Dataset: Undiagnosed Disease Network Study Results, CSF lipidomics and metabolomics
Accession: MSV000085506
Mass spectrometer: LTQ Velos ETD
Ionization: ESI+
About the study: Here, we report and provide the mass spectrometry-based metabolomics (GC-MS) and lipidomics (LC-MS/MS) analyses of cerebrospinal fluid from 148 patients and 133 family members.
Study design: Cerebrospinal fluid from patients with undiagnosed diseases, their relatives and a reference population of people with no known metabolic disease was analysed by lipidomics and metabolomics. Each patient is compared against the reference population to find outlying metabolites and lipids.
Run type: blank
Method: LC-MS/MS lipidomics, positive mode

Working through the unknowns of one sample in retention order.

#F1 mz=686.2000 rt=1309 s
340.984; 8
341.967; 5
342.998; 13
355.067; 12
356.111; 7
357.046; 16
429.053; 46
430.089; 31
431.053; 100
Likely siloxane background ion. A better scan would help confirm this. Confidence 0.93.

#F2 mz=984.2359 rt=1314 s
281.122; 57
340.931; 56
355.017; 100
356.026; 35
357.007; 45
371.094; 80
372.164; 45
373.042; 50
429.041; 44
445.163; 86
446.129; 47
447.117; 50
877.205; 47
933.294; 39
Likely siloxane background ion. A better scan would help confirm this. Confidence 0.93.

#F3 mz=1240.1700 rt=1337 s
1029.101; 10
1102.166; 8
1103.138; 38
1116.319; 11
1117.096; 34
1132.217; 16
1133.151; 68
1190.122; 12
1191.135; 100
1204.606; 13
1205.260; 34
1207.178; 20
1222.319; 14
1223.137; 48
Likely formula C38H76N2O3 ([2M+Na]+, ion C76H152N4NaO6+). Another ion of the same compound would help confirm this. Confidence 0.75.

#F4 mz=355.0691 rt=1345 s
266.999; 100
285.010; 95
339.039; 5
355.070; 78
Likely siloxane background ion. Confidence 0.95.

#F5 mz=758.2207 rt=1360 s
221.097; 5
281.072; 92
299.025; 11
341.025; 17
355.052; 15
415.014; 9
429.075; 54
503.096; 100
Likely siloxane background ion. A better scan would help confirm this. Confidence 0.93.

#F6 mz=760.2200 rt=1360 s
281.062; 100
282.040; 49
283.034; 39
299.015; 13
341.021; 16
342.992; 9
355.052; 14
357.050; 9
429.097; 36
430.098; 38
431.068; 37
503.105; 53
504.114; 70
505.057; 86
Likely siloxane background ion. A better scan would help confirm this. Confidence 0.93.

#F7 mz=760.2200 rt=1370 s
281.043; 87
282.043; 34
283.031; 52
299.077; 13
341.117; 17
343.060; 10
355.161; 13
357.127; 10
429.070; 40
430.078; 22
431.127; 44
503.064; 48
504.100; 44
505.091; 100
Likely siloxane background ion. A better scan would help confirm this. Confidence 0.93.

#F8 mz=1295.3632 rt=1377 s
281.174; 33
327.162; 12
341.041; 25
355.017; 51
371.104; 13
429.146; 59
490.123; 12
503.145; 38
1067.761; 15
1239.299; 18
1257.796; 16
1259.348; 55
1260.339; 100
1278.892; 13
Precursor loses 2 H2O to 1259.348, C4H8 to 1239.299.

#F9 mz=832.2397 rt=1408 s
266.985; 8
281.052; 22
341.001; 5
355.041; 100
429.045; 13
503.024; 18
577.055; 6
Likely siloxane background ion. A better scan would help confirm this. Confidence 0.93.

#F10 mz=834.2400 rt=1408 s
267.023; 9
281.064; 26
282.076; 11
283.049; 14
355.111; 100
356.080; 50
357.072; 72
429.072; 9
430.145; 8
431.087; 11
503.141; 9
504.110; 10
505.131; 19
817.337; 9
Likely siloxane background ion. A better scan would help confirm this. Confidence 0.93.

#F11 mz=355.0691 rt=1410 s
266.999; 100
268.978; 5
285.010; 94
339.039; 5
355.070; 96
Likely siloxane background ion. Confidence 0.95.

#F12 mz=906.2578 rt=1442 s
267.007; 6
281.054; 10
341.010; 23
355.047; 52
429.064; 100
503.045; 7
Likely siloxane background ion. A better scan would help confirm this. Confidence 0.93.

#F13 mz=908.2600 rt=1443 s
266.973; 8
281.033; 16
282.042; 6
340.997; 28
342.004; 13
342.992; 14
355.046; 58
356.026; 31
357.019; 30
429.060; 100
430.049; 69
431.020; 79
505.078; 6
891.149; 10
Likely siloxane background ion. A better scan would help confirm this. Confidence 0.93.

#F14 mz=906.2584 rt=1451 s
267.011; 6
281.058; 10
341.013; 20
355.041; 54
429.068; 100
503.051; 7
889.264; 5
Likely siloxane background ion. A better scan would help confirm this. Confidence 0.93.

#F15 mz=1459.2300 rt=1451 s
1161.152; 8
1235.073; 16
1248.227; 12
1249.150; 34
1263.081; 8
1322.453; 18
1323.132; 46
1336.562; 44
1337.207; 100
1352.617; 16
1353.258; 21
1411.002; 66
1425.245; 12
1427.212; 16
Precursor loses CH4O to 1427.212, H2S to 1425.245.
